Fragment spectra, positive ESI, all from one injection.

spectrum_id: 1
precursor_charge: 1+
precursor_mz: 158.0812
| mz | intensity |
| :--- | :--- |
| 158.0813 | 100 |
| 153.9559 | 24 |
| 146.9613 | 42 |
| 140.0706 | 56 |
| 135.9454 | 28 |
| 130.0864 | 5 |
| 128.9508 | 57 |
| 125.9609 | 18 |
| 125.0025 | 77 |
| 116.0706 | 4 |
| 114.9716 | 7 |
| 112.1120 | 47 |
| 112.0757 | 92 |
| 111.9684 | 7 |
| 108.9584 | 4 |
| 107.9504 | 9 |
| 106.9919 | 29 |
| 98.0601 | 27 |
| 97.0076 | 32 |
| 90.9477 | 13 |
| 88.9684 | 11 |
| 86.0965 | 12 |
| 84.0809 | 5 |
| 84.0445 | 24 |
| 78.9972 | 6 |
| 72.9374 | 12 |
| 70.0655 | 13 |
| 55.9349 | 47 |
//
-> Likely formula C7H11NO3 ([M+H]+, ion C7H12NO3+). Some main peaks are unassigned, so the spectrum may be mixed. It comes off at 0.5 min.

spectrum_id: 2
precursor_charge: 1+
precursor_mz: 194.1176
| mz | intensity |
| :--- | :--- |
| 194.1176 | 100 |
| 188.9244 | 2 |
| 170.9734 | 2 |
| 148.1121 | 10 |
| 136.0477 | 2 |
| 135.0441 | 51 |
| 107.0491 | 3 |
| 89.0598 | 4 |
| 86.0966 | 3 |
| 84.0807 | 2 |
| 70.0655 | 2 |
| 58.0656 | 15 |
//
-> [M]+ of C11H16NO2; best candidate, uncertain: (4-carboxyphenyl)methyl-trimethylazanium, C[N+](C)(C)Cc1ccc(C(=O)O)cc1. It comes off at 0.6 min.
Peaks: 58.0656 = C3H8N+; 86.0966 = C5H12N+; 107.0491 = C7H7O+ loss of C4H9NO; 135.0441 = C8H7O2+ loss of C3H9N; 148.1121 = C10H14N+ loss of CH2O2; 194.1176 = C11H16NO2+ (precursor)
Structure candidates for C11H16NO2 [M]+, most likely first: (4-carboxyphenyl)methyl-trimethylazanium, C[N+](C)(C)Cc1ccc(C(=O)O)cc1 (0.55); (3-carboxyphenyl)methyl-trimethylazanium, C[N+](C)(C)Cc1cccc(C(=O)O)c1 (0.06); something else (0.39)

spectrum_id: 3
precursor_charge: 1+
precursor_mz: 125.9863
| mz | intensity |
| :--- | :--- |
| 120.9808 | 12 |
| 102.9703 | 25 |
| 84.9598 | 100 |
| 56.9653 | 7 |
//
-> Likely calcium adduct ion: CaC3H4NO2+. It comes off at 0.6 min.

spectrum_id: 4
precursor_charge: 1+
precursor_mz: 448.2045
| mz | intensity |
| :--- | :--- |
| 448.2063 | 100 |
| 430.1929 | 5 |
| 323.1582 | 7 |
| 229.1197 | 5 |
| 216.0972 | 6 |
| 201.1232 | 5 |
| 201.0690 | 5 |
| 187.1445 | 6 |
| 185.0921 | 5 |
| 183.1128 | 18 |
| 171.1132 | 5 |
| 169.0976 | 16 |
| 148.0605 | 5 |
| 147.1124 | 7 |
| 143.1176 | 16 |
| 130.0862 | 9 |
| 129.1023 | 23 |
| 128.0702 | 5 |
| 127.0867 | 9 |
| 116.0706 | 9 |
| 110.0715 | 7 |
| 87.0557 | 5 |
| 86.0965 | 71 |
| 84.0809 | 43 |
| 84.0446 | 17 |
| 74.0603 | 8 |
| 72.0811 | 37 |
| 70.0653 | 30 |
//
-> Ion formula probably C17H30N5O9+. Another ion of the same compound would help confirm this. It comes off at 0.5 min.
Peaks: 70.0653 = C4H8N+; 72.0811 = C4H10N+; 74.0603 = C3H8NO+; 84.0446 = C4H6NO+; 84.0809 = C5H10N+; 86.0965 = C5H12N+; 87.0557 = C3H7N2O+; 110.0715 = C5H8N3+; 116.0706 = C5H10NO2+; 127.0867 = C6H11N2O+; 128.0702 = C6H10NO2+; 129.1023 = C6H13N2O+; 130.0862 = C6H12NO2+; 143.1176 = C7H15N2O+; 147.1124 = C6H15N2O2+; 148.0605 = C5H10NO4+; 169.0976 = C8H13N2O2+; 171.1132 = C8H15N2O2+; 183.1128 = C9H15N2O2+; 185.0921 = C8H13N2O3+; 187.1445 = C9H19N2O2+; 201.1232 = C9H17N2O3+; 216.0972 = C8H14N3O4+; 430.1929 = C17H28N5O8+ loss of H2O; 448.2063 = C17H30N5O9+ (precursor)

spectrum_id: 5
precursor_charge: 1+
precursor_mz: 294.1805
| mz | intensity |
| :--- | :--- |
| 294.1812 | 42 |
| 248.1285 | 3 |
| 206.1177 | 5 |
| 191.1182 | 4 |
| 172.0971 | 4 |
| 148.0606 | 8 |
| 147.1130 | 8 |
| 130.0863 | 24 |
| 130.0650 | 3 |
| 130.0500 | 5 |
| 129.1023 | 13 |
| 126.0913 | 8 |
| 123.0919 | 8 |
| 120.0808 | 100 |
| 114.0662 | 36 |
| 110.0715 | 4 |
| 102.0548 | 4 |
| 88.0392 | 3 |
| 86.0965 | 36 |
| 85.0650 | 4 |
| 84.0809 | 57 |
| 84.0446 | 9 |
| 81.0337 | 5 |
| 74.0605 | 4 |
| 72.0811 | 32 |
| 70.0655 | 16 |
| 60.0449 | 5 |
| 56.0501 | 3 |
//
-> Likely formula C15H23N3O3 ([M+H]+, ion C15H24N3O3+). It comes off at 0.5 min.
Peaks: 60.0449 = C2H6NO+; 70.0655 = C4H8N+; 72.0811 = C4H10N+; 74.0605 = C3H8NO+; 81.0337 = C5H5O+; 84.0446 = C4H6NO+; 84.0809 = C5H10N+; 86.0965 = C5H12N+; 110.0715 = C5H8N3+; 114.0662 = C4H8N3O+; 120.0808 = C8H10N+; 123.0919 = C7H11N2+; 126.0913 = C7H12NO+; 129.1023 = C6H13N2O+; 130.0500 = C5H8NO3+; 130.0863 = C6H12NO2+; 147.1130 = C6H15N2O2+; 172.0971 = C8H14NO3+; 206.1177 = C12H16NO2+ loss of C3H8N2O; 294.1812 = C15H24N3O3+ (precursor)
Structure candidates for C15H23N3O3 [M+H]+, most likely first: phenylalanyllysine, NCCCCC(NC(=O)C(N)Cc1ccccc1)C(=O)O (0.14); Lysylphenylalanine, NCCCCC(N)C(=O)NC(Cc1ccccc1)C(=O)O (0.04); something else (0.82)

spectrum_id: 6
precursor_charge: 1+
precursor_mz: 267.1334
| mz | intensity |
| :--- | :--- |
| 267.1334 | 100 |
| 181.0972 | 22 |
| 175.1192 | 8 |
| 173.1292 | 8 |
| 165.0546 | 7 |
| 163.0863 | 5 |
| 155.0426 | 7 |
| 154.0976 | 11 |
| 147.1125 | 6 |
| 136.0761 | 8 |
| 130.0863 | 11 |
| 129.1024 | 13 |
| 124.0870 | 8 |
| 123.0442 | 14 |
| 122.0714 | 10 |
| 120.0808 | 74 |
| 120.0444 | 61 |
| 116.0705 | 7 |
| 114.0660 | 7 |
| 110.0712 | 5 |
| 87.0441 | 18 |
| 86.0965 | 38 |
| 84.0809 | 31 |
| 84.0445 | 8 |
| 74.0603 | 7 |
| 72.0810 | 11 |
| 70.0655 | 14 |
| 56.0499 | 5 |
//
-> Likely formula C13H18N2O4 ([M+H]+, ion C13H19N2O4+). It comes off at 0.5 min.
Peaks: 56.0499 = C3H6N+; 70.0655 = C4H8N+; 72.0810 = C4H10N+; 74.0603 = C3H8NO+; 84.0445 = C4H6NO+; 84.0809 = C5H10N+; 86.0965 = C5H12N+; 87.0441 = C4H7O2+; 116.0705 = C5H10NO2+; 120.0444 = C7H6NO+; 120.0808 = C8H10N+; 123.0442 = C7H7O2+; 129.1024 = C6H13N2O+; 130.0863 = C6H12NO2+; 136.0761 = C8H10NO+; 147.1125 = C6H15N2O2+; 163.0863 = C9H11N2O+; 165.0546 = C9H9O3+; 181.0972 = C9H13N2O2+ loss of C4H6O2; 267.1334 = C13H19N2O4+ (precursor)
Structure candidates for C13H18N2O4 [M+H]+, most likely first: 2-(4-aminobutanoylamino)-3-(4-hydroxyphenyl)propanoic acid, NCCCC(=O)NC(Cc1ccc(O)cc1)C(=O)O (0.35); CC(CC(N)=O)NC(Cc1ccc(O)cc1)C(=O)O (0.04); something else (0.61)

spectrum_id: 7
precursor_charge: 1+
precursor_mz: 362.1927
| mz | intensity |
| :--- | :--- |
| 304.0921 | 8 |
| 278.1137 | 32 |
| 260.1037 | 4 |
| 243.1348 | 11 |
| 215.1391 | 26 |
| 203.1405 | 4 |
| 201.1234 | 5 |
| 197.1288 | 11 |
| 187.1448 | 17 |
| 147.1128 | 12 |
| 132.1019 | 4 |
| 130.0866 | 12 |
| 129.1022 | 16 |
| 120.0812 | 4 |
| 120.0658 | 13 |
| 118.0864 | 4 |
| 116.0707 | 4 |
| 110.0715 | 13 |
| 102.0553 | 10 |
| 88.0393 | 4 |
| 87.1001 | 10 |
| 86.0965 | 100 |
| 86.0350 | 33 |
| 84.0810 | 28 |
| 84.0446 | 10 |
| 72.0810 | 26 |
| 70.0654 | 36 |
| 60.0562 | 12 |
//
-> Likely formula C15H27N3O7 ([M+H]+, ion C15H28N3O7+). This scan alone may not settle the call. It comes off at 0.5 min.
Peaks: 70.0654 = C4H8N+; 72.0810 = C4H10N+; 84.0446 = C4H6NO+; 84.0810 = C5H10N+; 86.0965 = C5H12N+; 102.0553 = C4H8NO2+; 110.0715 = C5H8N3+; 118.0864 = C5H12NO2+; 120.0658 = C4H10NO3+; 129.1022 = C6H13N2O+; 130.0866 = C6H12NO2+; 132.1019 = C6H14NO2+; 147.1128 = C6H15N2O2+; 187.1448 = C9H19N2O2+; 197.1288 = C10H17N2O2+; 201.1234 = C9H17N2O3+; 215.1391 = C10H19N2O3+; 243.1348 = C11H19N2O4+; 278.1137 = C13H16N3O4+ loss of C2H12O3
Structure candidates for C15H27N3O7 [M+H]+, most likely first: Ile-Glu-Thr, CCC(C)C(N)C(=O)NC(CCC(=O)O)C(=O)NC(C(=O)O)C(C)O (0.34); Leu-Glu-Thr, CC(C)CC(N)C(=O)NC(CCC(=O)O)C(=O)NC(C(=O)O)C(C)O (0.05); something else (0.61)

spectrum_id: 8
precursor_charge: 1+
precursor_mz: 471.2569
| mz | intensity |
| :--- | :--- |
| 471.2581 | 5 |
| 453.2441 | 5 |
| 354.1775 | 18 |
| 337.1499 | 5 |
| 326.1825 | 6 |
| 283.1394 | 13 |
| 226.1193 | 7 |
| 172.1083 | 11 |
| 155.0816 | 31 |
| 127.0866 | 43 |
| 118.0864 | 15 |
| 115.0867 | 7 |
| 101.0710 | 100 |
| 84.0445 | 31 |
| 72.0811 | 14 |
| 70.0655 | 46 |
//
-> Likely formula C20H34N6O7 ([M+H]+, ion C20H35N6O7+). Likely class: Polypeptides. It comes off at 0.6 min.
Peaks: 70.0655 = C4H8N+; 72.0811 = C4H10N+; 84.0445 = C4H6NO+; 101.0710 = C4H9N2O+; 115.0867 = C5H11N2O+; 118.0864 = C5H12NO2+; 127.0866 = C6H11N2O+; 155.0816 = C7H11N2O2+; 172.1083 = C7H14N3O2+; 226.1193 = C10H16N3O3+; 283.1394 = C12H19N4O4+; 326.1825 = C14H24N5O4+; 337.1499 = C15H21N4O5+; 354.1775 = C15H24N5O5+; 453.2441 = C20H33N6O6+ loss of H2O; 471.2581 = C20H35N6O7+ (precursor)
Structure candidates for C20H34N6O7 [M+H]+, most likely first: CC(NC(=O)C(CCC(N)=O)NC(=O)C1CCCN1C(=O)CN)C(=O)NC(C(=O)O)C(C)C (in silico) (0.12); something else (0.88)

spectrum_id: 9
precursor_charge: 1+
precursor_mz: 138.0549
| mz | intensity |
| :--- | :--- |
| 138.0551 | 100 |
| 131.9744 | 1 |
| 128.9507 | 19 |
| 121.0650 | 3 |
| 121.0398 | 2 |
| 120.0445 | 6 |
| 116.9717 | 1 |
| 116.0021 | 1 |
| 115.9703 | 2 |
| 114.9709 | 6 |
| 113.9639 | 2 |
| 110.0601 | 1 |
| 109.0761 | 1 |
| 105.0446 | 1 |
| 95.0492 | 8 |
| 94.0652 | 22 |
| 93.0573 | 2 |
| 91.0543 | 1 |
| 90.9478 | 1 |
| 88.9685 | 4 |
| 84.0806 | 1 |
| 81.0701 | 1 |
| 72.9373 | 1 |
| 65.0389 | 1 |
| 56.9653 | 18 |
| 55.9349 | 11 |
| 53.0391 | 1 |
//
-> The ion is C7H8NO2+. It comes off at 0.6 min.

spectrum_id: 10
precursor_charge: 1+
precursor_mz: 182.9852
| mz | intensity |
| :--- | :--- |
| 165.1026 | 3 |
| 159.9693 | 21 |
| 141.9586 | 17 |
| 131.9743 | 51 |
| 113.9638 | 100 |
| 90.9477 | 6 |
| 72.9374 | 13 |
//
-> Likely inorganic or metal-containing ion. It comes off at 0.6 min.

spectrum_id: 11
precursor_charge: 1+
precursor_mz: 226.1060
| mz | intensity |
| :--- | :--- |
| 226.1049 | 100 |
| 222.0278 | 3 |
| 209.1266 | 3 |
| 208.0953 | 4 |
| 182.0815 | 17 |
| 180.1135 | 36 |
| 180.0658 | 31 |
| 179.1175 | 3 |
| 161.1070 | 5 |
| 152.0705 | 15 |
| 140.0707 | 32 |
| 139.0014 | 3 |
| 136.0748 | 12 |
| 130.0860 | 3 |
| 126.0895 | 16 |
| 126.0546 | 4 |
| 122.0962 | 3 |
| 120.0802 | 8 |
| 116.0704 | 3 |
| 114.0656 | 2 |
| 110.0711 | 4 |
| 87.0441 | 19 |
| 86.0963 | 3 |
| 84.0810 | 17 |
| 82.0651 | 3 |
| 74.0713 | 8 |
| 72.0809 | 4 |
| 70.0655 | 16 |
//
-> Neutral losses: H2O to 208.0953. Low-mass fragments fit 161.1070 C10H13N2+, 140.0707 C7H10NO2+, 122.0962 C8H12N+, 120.0802 C8H10N+, 116.0704 C5H10NO2+, 110.0711 C5H8N3+, 87.0441 C4H7O2+, 86.0963 C5H12N+, 84.0810 C5H10N+, 82.0651 C5H8N+, 74.0713 C2H8N3+, 72.0809 C4H10N+, 70.0655 C4H8N+. Commonly read as 120.0802 (phenylalanine immonium), 84.0810 (lysine or pipecolate immonium), 70.0655 (proline immonium), though other structures fit. Formula: undetermined. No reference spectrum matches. It comes off at 0.6 min.

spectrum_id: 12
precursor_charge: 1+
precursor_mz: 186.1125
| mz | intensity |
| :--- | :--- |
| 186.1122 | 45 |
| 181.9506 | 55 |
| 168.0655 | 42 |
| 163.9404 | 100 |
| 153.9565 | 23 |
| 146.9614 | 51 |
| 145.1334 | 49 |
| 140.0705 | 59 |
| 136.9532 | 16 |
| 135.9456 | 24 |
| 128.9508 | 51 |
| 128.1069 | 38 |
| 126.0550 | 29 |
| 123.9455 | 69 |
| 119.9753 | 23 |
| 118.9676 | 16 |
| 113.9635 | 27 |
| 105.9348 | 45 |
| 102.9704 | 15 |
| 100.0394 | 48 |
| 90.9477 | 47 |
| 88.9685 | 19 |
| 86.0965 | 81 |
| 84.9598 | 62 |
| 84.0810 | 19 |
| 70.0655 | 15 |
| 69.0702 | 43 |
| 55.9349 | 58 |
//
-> Ion formula probably C9H16NO3+. This scan alone may not settle the call. Some main peaks are unassigned, so the spectrum may be mixed. It comes off at 0.6 min.

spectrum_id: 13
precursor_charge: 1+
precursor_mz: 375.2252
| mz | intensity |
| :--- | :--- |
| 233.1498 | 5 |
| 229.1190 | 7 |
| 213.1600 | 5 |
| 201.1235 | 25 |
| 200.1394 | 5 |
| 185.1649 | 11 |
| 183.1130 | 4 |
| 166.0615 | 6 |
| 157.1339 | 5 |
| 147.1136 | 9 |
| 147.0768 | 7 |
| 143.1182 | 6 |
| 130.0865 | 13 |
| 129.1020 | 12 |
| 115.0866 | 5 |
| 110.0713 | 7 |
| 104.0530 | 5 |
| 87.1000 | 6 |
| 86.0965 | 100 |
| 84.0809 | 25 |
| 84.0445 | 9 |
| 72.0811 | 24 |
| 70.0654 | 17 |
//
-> Likely formula C16H30N4O6 ([M+H]+, ion C16H31N4O6+). It comes off at 0.5 min.
Peaks: 70.0654 = C4H8N+; 72.0811 = C4H10N+; 84.0445 = C4H6NO+; 84.0809 = C5H10N+; 86.0965 = C5H12N+; 110.0713 = C5H8N3+; 115.0866 = C5H11N2O+; 129.1020 = C6H13N2O+; 130.0865 = C6H12NO2+; 143.1182 = C7H15N2O+; 147.0768 = C5H11N2O3+; 147.1136 = C6H15N2O2+; 157.1339 = C8H17N2O+; 166.0615 = C7H8N3O2+; 183.1130 = C9H15N2O2+; 185.1649 = C10H21N2O+; 200.1394 = C9H18N3O2+; 201.1235 = C9H17N2O3+; 213.1600 = C11H21N2O2+; 229.1190 = C10H17N2O4+; 233.1498 = C10H21N2O4+

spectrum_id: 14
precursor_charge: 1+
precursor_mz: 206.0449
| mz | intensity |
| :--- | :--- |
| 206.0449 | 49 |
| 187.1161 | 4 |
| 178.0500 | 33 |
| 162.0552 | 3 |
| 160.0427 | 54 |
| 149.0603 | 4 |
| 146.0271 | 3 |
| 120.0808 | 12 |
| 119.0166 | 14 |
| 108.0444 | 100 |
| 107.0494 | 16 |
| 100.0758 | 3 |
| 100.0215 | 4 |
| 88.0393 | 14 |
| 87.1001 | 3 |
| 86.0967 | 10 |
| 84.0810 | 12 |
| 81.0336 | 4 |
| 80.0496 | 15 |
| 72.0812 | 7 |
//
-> The ion is C10H8NO4+. This scan alone may not settle the call. It comes off at 0.6 min.
Peaks: 107.0494 = C7H7O+ loss of C3HNO3; 108.0444 = C6H6NO+ loss of C4H2O3; 178.0500 = C9H8NO3+ loss of CO; 206.0449 = C10H8NO4+ (precursor)

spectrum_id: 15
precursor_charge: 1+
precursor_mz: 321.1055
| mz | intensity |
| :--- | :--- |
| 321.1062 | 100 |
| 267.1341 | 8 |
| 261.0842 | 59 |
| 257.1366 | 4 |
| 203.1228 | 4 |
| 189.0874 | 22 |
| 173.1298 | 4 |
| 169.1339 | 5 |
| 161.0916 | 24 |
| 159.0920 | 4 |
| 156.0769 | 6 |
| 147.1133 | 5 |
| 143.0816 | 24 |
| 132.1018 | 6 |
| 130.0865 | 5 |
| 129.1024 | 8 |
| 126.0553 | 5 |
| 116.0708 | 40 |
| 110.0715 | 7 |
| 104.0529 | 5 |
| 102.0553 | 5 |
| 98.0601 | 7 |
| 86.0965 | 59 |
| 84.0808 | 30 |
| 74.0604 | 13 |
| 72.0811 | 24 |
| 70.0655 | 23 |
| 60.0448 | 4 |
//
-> Ion formula probably C13H18N2NaO6+. Another ion of the same compound would help confirm this. It comes off at 0.6 min.
Peaks: 60.0448 = C2H6NO+; 70.0655 = C4H8N+; 72.0811 = C4H10N+; 74.0604 = C3H8NO+; 84.0808 = C5H10N+; 86.0965 = C5H12N+; 98.0601 = C5H8NO+; 102.0553 = C4H8NO2+; 116.0708 = C5H10NO2+; 126.0553 = C6H8NO2+; 129.1024 = C6H13N2O+; 130.0865 = C6H12NO2+; 132.1018 = C6H14NO2+; 143.0816 = C6H11N2O2+; 147.1133 = C6H15N2O2+; 159.0920 = C10H11N2+; 161.0916 = C6H13N2O3+; 169.1339 = C9H17N2O+; 189.0874 = C7H13N2O4+; 261.0842 = C11H14N2NaO4+ loss of C2H4O2; 321.1062 = C13H18N2NaO6+ (precursor)

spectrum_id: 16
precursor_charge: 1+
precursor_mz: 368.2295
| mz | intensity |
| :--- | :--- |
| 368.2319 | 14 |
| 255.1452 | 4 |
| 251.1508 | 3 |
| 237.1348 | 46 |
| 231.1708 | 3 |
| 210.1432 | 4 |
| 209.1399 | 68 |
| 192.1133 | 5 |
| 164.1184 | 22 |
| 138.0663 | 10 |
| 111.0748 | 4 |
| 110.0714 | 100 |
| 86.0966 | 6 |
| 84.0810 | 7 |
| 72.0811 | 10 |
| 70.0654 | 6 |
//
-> Likely formula C17H29N5O4 ([M+H]+, ion C17H30N5O4+). It comes off at 0.6 min.
Peaks: 70.0654 = C4H8N+; 72.0811 = C4H10N+; 84.0810 = C5H10N+; 86.0966 = C5H12N+; 110.0714 = C5H8N3+; 138.0663 = C6H8N3O+; 164.1184 = C9H14N3+; 192.1133 = C10H14N3O+; 209.1399 = C10H17N4O+; 237.1348 = C11H17N4O2+; 368.2319 = C17H30N5O4+ (precursor)
Structure candidates for C17H29N5O4 [M+H]+, most likely first: CCC(C)C(NC(=O)C(NC(=O)C(N)Cc1cnc[nH]1)C(C)C)C(=O)O (0.17); CC(C)CC(NC(=O)C(NC(=O)C(N)Cc1cnc[nH]1)C(C)C)C(=O)O (0.06); something else (0.77)

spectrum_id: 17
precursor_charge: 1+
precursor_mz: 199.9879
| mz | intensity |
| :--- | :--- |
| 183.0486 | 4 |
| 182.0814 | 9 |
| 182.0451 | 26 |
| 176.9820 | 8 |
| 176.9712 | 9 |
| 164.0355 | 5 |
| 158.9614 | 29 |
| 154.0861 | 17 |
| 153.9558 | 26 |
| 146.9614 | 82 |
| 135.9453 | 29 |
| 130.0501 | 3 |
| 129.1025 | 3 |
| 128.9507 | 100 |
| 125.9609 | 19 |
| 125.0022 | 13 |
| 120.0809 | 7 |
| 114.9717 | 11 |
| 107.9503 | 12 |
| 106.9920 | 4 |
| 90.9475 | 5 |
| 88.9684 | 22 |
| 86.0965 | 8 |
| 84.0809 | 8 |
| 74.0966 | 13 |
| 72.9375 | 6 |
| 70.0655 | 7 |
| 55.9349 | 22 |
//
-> Likely inorganic or metal-containing ion. It comes off at 0.6 min.

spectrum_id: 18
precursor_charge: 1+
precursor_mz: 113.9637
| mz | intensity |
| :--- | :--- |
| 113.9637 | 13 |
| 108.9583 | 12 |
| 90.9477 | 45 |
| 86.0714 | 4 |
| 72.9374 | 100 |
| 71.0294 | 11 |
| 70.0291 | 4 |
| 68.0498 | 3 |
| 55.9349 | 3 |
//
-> Likely iron adduct ion: FeC2H4NO+. It comes off at 0.6 min.

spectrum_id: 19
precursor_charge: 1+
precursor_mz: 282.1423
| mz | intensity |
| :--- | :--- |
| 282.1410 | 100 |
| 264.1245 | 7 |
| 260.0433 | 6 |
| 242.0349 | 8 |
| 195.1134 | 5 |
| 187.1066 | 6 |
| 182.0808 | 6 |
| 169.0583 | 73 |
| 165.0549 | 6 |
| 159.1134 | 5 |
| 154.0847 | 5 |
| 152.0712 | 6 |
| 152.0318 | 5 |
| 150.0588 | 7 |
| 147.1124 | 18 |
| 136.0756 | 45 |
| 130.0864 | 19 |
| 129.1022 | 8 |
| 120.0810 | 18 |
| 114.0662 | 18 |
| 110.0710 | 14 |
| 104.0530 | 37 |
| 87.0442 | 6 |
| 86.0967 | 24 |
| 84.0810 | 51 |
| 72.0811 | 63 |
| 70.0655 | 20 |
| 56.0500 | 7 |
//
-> Likely formula C11H21N3O4 ([M+Na]+, ion C11H21N3NaO4+). Another ion of the same compound would help confirm this. It comes off at 0.6 min.
Peaks: 56.0500 = C3H6N+; 70.0655 = C4H8N+; 72.0811 = C4H10N+; 84.0810 = C5H10N+; 86.0967 = C5H12N+; 87.0442 = C4H7O2+; 110.0710 = C5H8N3+; 114.0662 = C4H8N3O+; 120.0810 = C8H10N+; 129.1022 = C6H13N2O+; 130.0864 = C6H12NO2+; 136.0756 = C8H10NO+; 147.1124 = C6H15N2O2+; 152.0318 = C5H7NNaO3+; 152.0712 = C8H10NO2+; 154.0847 = C6H13NNaO2+; 159.1134 = C7H15N2O2+; 165.0549 = C9H9O3+; 169.0583 = C5H10N2NaO3+; 182.0808 = C9H12NO3+; 195.1134 = C10H15N2O2+ loss of CH6NNaO2; 282.1410 = C11H21N3NaO4+ (precursor)
